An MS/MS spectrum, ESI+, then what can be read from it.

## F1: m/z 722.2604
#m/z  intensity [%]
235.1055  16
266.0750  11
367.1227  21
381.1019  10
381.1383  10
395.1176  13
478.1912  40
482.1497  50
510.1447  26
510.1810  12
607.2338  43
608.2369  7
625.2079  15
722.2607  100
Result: Ion C28H41N7NaO14+, likely [M+Na]+ of C28H41N7O14; structure open. Class: Polypeptides. This ion alone may not settle the call. Confidence 0.86. Retention time: 3.1 min.
Assigned peaks: 607.2338 C24H36N6NaO11+; 625.2079 C23H34N6NaO13+ (C5H7NO lost); 722.2607 C28H41N7NaO14+ (precursor)

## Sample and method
Species: Vipera
Acquired on: Q Exactive HF
Preparation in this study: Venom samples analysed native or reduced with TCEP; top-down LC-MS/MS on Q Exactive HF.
Sample metadata: treatment: native (not reduced); material: venom
Data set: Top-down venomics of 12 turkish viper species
Keywords: Venom, Top-down proteomics, Top-down venomics
MassIVE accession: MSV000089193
